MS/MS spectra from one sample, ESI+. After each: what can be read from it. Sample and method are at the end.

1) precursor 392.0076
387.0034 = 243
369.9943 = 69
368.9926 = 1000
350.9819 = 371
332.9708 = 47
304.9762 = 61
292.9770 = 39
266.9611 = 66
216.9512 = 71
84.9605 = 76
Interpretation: Likely inorganic or metal-containing ion. Eluted at 1.3 min.

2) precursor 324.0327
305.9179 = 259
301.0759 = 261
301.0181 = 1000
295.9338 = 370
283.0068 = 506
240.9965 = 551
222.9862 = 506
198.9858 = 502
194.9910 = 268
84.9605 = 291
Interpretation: Likely inorganic or metal-containing ion. A better scan would help confirm this. Eluted at 1.3 min.

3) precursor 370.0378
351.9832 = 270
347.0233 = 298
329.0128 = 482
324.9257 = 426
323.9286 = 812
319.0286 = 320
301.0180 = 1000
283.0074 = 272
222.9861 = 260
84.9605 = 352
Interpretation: Likely inorganic or metal-containing ion. Eluted at 1.3 min.

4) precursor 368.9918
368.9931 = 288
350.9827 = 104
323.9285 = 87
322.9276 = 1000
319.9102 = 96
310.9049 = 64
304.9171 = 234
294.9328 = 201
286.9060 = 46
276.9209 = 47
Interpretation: Likely inorganic or metal-containing ion. Eluted at 1.3 min.

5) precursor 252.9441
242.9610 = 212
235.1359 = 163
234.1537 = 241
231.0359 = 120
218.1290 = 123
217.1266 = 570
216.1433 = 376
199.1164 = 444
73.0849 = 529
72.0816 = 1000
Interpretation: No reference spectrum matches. No confident formula. Eluted at 1.3 min.

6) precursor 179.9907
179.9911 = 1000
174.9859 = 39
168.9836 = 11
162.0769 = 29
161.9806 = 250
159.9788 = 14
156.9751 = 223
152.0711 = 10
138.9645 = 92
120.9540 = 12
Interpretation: Likely inorganic or metal-containing ion. Eluted at 1.3 min.

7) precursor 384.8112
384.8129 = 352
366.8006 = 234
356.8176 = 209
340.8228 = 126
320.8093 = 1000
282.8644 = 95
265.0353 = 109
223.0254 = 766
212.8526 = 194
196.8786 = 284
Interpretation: Likely inorganic or metal-containing ion. Eluted at 1.4 min.

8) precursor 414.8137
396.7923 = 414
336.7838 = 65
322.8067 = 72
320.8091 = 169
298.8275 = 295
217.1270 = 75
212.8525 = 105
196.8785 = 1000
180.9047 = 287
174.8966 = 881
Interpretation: Likely inorganic or metal-containing ion. Eluted at 1.4 min.

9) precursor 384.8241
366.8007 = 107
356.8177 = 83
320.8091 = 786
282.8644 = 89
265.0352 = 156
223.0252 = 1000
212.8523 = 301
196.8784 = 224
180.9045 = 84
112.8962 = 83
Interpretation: Likely inorganic or metal-containing ion. Eluted at 1.4 min.

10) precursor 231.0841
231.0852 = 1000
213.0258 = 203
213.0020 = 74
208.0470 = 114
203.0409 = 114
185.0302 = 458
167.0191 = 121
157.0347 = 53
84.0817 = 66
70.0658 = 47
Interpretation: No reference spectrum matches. No confident formula. Small ions: 70.0658 C4H8N+. Eluted at 1.4 min.

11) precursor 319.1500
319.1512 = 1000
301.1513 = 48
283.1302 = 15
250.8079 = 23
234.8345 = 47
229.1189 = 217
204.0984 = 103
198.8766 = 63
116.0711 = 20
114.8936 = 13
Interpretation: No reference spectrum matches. No confident formula. Small ions: 116.0711 C5H10NO2+. Eluted at 1.4 min.

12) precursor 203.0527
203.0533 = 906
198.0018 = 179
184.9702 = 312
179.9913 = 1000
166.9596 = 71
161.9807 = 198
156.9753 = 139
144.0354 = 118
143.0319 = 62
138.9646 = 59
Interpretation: Tentative composition C6H12NaO6+. Much of the strong signal is not assigned to this ion. Eluted at 1.4 min.

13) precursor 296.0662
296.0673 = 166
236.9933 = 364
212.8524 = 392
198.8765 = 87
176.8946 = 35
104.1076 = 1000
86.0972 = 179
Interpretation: Likely Glycero-3-phosphocholine, C[N+](C)(C)CCOP(=O)([O-])OCC(O)CO (C8H20NO6P, [M+K]+). Likely class: Glycerophospholipids. Eluted at 1.4 min.
Candidates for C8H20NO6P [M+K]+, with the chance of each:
Glycero-3-phosphocholine, C[N+](C)(C)CCOP(=O)([O-])OCC(O)CO 0.75
other 0.25
Peaks:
296.0673 = C8H20KNO6P+ precursor
236.9933 = C5H11KO6P+ (piece *CCOP(=O)([O-])OCC(O)CO)
104.1076 = C5H14NO+ choline
86.0972 = C5H12N+

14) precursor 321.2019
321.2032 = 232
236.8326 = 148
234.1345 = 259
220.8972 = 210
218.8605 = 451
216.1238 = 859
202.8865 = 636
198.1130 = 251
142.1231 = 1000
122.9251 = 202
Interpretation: Likely formula C14H28N2O6 ([M+H]+, ion C14H29N2O6+). Eluted at 1.4 min.
Peaks:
321.2032 = C14H29N2O6+ precursor
234.1345 = C10H20NO5+
216.1238 = C10H18NO4+
142.1231 = C8H16NO+

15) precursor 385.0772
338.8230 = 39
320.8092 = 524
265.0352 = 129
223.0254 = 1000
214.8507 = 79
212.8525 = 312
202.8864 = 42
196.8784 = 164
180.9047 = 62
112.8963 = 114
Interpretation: Likely inorganic or metal-containing ion. Eluted at 1.4 min.

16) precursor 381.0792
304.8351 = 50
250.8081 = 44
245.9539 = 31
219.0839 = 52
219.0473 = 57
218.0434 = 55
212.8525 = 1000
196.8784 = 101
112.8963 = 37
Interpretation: Likely inorganic or metal-containing ion. Eluted at 1.4 min.

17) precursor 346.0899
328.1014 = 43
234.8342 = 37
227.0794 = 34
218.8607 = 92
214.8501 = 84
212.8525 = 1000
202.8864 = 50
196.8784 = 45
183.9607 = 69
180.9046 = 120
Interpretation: Tentative composition C12H21KNO8+. This ion alone may not settle the call. Much of the strong signal is not assigned to this ion. Eluted at 1.4 min.

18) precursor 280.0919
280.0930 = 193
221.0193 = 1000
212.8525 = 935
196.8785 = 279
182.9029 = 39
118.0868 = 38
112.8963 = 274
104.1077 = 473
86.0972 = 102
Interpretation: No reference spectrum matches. No confident formula. Mass differences fit C3H9N to 221.0193. Small ions: 86.0972 C5H12N+. Eluted at 1.4 min.

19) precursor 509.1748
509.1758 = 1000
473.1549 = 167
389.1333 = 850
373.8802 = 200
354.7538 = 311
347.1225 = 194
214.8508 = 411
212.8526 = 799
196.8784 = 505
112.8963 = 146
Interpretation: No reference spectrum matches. No confident formula. Mass differences fit 2 H2O to 473.1549, C6H10O5 to 347.1225. Eluted at 1.4 min.

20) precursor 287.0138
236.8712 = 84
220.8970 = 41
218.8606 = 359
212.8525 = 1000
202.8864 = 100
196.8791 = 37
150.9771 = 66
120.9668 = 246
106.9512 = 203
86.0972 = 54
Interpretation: Likely inorganic or metal-containing ion. Eluted at 1.4 min.

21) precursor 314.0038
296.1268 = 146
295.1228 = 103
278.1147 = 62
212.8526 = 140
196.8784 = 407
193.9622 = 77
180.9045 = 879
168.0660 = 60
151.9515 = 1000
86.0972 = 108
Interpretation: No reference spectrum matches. No confident formula. Mass differences fit C6H10O5 to 151.9515. Small ions: 86.0972 C5H12N+. Eluted at 1.4 min.

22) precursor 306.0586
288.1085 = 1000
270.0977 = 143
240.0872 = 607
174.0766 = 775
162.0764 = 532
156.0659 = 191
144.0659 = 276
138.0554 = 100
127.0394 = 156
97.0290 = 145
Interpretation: Likely formula C9H17NO8 ([M+K]+, ion C9H17KNO8+). This ion alone may not settle the call. Eluted at 1.4 min.
Peaks:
174.0766 = C7H12NO4+
162.0764 = C6H12NO4+
156.0659 = C7H10NO3+
144.0659 = C6H10NO3+
138.0554 = C7H8NO2+
127.0394 = C6H7O3+
97.0290 = C5H5O2+

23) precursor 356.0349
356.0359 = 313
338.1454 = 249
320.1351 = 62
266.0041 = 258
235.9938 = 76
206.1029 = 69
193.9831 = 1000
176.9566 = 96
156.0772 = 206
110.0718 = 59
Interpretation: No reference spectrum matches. Candidate ion formulas, none certain: C15H15ClNO5S+ (score 0.09, explains 56%). Mass differences fit C6H10O5 to 193.9831. Small ions: 110.0718 C5H8N3+. Eluted at 1.4 min.

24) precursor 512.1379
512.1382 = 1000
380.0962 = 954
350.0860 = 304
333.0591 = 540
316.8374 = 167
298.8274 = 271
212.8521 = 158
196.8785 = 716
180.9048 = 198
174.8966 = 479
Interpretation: Tentative composition C17H31KNO14+. This ion alone may not settle the call. Eluted at 1.4 min.

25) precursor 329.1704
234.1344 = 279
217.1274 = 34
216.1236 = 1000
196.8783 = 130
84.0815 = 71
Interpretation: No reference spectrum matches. Candidate ion formulas, none certain: C15H25N2O6+ (score 0.76, explains 64%). The first would be C15H24N2O6 as [M+H]+. If C15H25N2O6+: peaks explained: 234.1344 C10H20NO5+, 216.1236 C10H18NO4+, 84.0815 C5H10N+. Eluted at 1.4 min.

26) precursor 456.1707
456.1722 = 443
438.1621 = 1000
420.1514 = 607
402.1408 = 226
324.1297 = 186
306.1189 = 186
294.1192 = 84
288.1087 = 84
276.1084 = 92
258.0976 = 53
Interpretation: Likely formula C17H29NO13 ([M+H]+, ion C17H30NO13+). Eluted at 1.4 min.
Peaks:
456.1722 = C17H30NO13+ precursor
438.1621 = C17H28NO12+
420.1514 = C17H26NO11+
402.1408 = C17H24NO10+
324.1297 = C12H22NO9+
306.1189 = C12H20NO8+
294.1192 = C11H20NO8+
288.1087 = C12H18NO7+
276.1084 = C11H18NO7+
258.0976 = C11H16NO6+

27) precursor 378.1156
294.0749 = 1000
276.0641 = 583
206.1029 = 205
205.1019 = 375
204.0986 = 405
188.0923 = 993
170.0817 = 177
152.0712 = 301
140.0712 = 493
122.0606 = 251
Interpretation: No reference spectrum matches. Candidate ion formulas, none certain: C16H21NNaO8+ (score 0.22, explains 76%). Small ions: 170.0817 C8H12NO3+, 152.0712 C8H10NO2+, 140.0712 C7H10NO2+, 122.0606 C7H8NO+. Eluted at 1.5 min.

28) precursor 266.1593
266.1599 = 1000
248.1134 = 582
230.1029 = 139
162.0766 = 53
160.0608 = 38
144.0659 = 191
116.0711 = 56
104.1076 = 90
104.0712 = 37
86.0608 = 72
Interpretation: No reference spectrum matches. No confident formula. Mass differences fit C6H10O5 to 104.1076. Small ions: 116.0711 C5H10NO2+, 104.1076 C5H14NO+, 104.0712 C4H10NO2+, 86.0608 C4H8NO+. Commonly read as 104.1076 (choline), though other structures fit. Eluted at 1.5 min.

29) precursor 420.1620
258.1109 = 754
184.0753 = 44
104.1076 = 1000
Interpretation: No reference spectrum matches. No confident formula. Mass differences fit C6H10O5 to 258.1109. Small ions: 104.1076 C5H14NO+. Commonly read as 104.1076 (choline), though other structures fit. Eluted at 1.5 min.

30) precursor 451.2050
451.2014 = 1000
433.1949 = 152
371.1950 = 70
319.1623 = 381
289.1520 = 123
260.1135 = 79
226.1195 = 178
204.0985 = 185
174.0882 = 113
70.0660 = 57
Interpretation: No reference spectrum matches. Candidate ion formulas, none certain: C18H27N8O6+ (score 0.37, explains 97%). Small ions: 174.0882 C6H12N3O3+, 70.0660 C4H8N+. Commonly read as 70.0660 (proline immonium), though other structures fit. Eluted at 1.5 min.

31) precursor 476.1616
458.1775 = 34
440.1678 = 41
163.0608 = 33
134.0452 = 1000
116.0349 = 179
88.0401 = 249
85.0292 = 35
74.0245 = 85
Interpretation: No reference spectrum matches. No confident formula. Small ions: 116.0349 C4H6NO3+, 88.0401 C3H6NO2+, 74.0245 C2H4NO2+. Eluted at 1.5 min.

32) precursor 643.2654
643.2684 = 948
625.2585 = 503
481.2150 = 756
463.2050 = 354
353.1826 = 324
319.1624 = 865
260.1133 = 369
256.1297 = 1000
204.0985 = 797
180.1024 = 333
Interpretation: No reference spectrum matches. Candidate ion formulas, none certain: C24H43N4O16+ (score 0.09, explains 100%). Mass differences fit H2O to 625.2585, C6H10O5 to 481.2150, C6H12O6 to 463.2050, C12H20O10 to 319.1624. Eluted at 1.5 min.

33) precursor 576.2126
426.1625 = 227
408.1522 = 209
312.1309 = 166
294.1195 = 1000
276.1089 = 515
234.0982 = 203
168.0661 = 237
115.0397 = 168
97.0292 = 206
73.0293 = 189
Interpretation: Likely formula C21H37NO17 ([M+H]+, ion C21H38NO17+). Likely class: Organooxygen compounds. Eluted at 1.5 min.
Peaks:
426.1625 = C16H28NO12+
408.1522 = C16H26NO11+
312.1309 = C11H22NO9+
294.1195 = C11H20NO8+
276.1089 = C11H18NO7+
234.0982 = C9H16NO6+
168.0661 = C8H10NO3+
115.0397 = C5H7O3+
97.0292 = C5H5O2+
73.0293 = C3H5O2+

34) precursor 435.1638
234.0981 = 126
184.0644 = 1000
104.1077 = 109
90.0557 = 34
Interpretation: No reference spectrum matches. Candidate ion formulas, none certain: C16H28N4O8P+ (score 0.13, explains 100%). Small ions: 104.1077 C5H14NO+. Eluted at 1.5 min.

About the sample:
Source given for the study: cereal vinegar sediment (food)
Mass spectrometer: Q Exactive HF-X
Preparation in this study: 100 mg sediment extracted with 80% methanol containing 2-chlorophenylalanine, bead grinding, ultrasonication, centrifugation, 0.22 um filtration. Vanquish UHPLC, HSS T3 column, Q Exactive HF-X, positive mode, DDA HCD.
Method: positive mode, HSS T3, Q Exactive HF-X
Extract: 80% methanol
Material: cereal vinegar sediment
Dataset: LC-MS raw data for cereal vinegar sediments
Keywords: cereal vinegar sediment, LC-MS
